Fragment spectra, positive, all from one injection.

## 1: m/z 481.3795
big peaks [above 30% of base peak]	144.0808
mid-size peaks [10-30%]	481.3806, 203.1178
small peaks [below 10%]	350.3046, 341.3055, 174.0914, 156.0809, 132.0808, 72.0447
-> C31H49N2O2+; most likely C31H48N2O2 as [M+H]+. No structure assigned. RT = 482 s

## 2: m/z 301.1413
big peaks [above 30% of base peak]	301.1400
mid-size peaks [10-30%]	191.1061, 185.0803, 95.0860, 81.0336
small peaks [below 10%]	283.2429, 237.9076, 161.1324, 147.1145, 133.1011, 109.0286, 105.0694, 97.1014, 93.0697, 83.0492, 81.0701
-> Tentative composition C16H22NaO4+. RT = 497 s

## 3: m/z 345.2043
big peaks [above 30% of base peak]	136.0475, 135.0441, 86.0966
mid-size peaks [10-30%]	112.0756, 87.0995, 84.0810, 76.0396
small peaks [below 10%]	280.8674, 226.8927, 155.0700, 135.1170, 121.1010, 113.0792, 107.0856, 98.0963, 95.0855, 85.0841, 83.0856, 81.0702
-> Low-mass fragments fit 112.0756 C6H10NO+, 95.0855 C7H11+, 86.0966 C5H12N+, 84.0810 C5H10N+, 76.0396 C2H6NO2+. Commonly read as 86.0966 (leucine or isoleucine immonium), though other structures fit. RT = 497 s

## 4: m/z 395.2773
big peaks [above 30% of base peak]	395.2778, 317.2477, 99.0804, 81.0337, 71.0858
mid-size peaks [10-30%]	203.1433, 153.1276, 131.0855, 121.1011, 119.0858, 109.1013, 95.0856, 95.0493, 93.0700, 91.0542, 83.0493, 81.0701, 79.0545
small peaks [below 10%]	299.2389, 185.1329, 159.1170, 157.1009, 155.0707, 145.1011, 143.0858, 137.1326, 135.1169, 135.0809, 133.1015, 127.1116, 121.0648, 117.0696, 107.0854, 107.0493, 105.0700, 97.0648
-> Low-mass fragments fit 99.0804 C6H11O+, 93.0700 C7H9+, 81.0701 C6H9+, 81.0337 C5H5O+, 71.0858 C5H11+. Tentative formulas, best first: C21H40NaO5+ 0.13. RT = 487 s

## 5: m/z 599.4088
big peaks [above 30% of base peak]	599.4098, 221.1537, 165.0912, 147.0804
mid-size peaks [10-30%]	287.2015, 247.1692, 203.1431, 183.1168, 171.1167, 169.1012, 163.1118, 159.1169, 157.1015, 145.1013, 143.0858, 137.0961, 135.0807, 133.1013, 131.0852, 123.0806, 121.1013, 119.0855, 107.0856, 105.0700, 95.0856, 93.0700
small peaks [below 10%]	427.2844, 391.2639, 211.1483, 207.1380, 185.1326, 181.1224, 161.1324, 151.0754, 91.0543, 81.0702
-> Tentative composition C40H55O4+. RT = 486 s

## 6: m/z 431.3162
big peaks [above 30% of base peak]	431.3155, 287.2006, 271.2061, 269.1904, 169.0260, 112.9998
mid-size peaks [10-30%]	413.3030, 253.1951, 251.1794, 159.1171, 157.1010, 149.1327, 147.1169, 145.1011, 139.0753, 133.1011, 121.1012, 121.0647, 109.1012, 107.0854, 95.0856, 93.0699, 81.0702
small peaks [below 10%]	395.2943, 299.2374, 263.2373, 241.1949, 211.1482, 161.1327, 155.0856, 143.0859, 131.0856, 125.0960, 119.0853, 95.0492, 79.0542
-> Ion formula C27H43O4+; adduct and structure open. RT = 485 s

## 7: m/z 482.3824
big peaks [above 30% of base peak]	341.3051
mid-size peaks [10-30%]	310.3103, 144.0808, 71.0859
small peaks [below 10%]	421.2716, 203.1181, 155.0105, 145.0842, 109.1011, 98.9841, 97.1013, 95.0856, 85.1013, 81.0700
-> Tentative composition C31H49N2O2+. What was isolated is the M+1 isotope of that ion. RT = 482 s

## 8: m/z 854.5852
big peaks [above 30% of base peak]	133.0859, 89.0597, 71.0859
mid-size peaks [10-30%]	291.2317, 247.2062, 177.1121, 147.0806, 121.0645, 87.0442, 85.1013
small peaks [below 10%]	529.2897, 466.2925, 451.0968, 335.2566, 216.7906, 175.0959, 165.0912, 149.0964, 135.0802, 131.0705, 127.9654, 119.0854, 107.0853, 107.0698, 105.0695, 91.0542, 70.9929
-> [M+NH4]+ of C43H80O15; a weak lead is CCCCCCCCCc1ccc(OCCOCCOCCOCCOCCOCCOCCOCCOCCOCCOCCOCCOCCOCCO)cc1 or something close to it. RT = 496 s.
Structure candidates for C43H80O15 [M+NH4]+, most likely first: CCCCCCCCCc1ccc(OCCOCCOCCOCCOCCOCCOCCOCCOCCOCCOCCOCCOCCOCCO)cc1 (17%); CCC(C)CCC(CC)c1ccc(OCCOCCOCCOCCOCCOCCOCCOCCOCCOCCOCCOCCOCCOCCO)cc1 (6%); CCCCCCC(C)(C)c1ccc(OCCOCCOCCOCCOCCOCCOCCOCCOCCOCCOCCOCCOCCOCCO)cc1 (4%); something else (73%)

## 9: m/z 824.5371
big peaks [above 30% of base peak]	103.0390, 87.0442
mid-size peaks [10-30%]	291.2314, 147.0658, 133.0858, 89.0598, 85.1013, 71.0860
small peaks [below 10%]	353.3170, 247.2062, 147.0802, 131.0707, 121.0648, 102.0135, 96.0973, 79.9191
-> [M+NH4]+ of C41H74O15; a weak lead is CCCCCCCCCc1ccc(OCCOCCOCCOCCOCCOCCOCCOCCOCCOCCOCCOCCOCC(=O)O)cc1 or something close to it. Class: Phenol ethers. RT = 501 s.
Structure candidates for C41H74O15 [M+NH4]+, most likely first: CCCCCCCCCc1ccc(OCCOCCOCCOCCOCCOCCOCCOCCOCCOCCOCCOCCOCC(=O)O)cc1 (37%); CCC(C)CCC(CC)c1ccc(OCCOCCOCCOCCOCCOCCOCCOCCOCCOCCOCCOCCOCC(=O)O)cc1 (6%); CCCCCCCCc1ccc(OCCOCCOCCOCCOCCOCCOCCOCCOCCOCCOCCOCCOCC(=O)OC)cc1 (3%); something else (54%)

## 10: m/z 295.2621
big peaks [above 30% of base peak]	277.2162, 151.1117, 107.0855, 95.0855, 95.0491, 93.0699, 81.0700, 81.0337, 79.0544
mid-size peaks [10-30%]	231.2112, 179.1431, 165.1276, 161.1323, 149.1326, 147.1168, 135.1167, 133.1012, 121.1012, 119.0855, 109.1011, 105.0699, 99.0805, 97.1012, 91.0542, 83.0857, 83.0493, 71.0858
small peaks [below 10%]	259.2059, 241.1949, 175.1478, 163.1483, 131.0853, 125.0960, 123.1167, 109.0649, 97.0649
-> Ion formula C19H35O2+; adduct and structure open. RT = 476 s

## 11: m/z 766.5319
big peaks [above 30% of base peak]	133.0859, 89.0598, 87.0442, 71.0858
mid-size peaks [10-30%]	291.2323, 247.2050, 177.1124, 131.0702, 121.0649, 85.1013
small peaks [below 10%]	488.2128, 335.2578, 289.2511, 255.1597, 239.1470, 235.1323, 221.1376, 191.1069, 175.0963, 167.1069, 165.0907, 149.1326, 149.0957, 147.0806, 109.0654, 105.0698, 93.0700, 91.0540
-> [M+NH4]+ of C39H72O13; a weak lead is CCCCCCCCCc1ccc(OCCOCCOCCOCCOCCOCCOCCOCCOCCOCCOCCOCCO)cc1 or something close to it. RT = 499 s.
Structure candidates for C39H72O13 [M+NH4]+, most likely first: CCCCCCCCCc1ccc(OCCOCCOCCOCCOCCOCCOCCOCCOCCOCCOCCOCCO)cc1 (17%); CCCCCCC(C)(C)c1ccc(OCCOCCOCCOCCOCCOCCOCCOCCOCCOCCOCCOCCO)cc1 (4%); something else (79%)

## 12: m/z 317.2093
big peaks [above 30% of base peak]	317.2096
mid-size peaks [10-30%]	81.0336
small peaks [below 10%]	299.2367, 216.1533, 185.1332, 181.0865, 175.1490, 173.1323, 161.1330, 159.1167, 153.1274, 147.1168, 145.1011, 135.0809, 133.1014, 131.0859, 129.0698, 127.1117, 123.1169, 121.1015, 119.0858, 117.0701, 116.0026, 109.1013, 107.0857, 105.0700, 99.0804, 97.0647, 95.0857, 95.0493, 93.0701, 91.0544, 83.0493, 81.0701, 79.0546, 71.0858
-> C18H30NaO3+; most likely C18H30O3 as [M+Na]+. No structure assigned. RT = 483 s

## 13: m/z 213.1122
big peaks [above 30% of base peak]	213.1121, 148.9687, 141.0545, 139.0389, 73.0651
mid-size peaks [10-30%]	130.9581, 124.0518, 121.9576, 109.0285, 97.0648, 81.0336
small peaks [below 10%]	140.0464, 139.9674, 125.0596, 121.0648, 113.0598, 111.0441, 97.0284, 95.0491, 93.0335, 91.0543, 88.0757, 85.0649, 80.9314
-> C11H17O4+; most likely C11H16O4 as [M+H]+. No structure assigned. RT = 477 s

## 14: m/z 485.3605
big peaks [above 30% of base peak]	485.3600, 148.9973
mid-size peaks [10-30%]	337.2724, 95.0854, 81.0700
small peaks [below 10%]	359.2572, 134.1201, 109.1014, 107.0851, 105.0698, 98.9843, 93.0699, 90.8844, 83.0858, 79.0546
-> Low-mass fragments fit 109.1014 C8H13+, 107.0851 C8H11+, 95.0854 C7H11+, 93.0699 C7H9+, 81.0700 C6H9+. RT = 499 s

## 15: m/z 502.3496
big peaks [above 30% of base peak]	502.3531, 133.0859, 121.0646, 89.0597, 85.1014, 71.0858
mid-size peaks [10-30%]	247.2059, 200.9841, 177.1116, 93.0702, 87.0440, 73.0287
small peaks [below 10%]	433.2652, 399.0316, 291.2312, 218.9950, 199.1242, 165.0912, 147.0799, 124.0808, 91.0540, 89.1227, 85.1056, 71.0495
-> Low-mass fragments fit 133.0859 C6H13O3+, 121.0646 C8H9O+, 89.0597 C4H9O2+, 85.1014 C6H13+, 71.0858 C5H11+. Commonly read as 133.0859 (polyethylene glycol unit), 89.0597 (polyethylene glycol unit), though other structures fit. RT = 489 s

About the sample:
The study covers: Homo sapiens, Solanum lycopersicum
Mass spectrometer: Q Exactive
Study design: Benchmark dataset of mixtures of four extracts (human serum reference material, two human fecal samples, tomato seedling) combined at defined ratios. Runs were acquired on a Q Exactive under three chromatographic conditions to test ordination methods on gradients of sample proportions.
Preparation in this study: Extraction in 70/30 MeOH/water, Oasis HLB SPE, resuspended with amitriptyline internal standard. UHPLC Kinetex C18 or C18 polar column, water/acetonitrile with formic acid, Q Exactive positive mode, data-dependent MS2.
Run details: extract: 70/30 methanol/water, SPE; group: mixture percent fecal 1_fecal 2_tomato_serum: 20_20_40_20; method: C18-polar chromatography, positive mode, Q Exactive; material: mixture of extracts
Dataset: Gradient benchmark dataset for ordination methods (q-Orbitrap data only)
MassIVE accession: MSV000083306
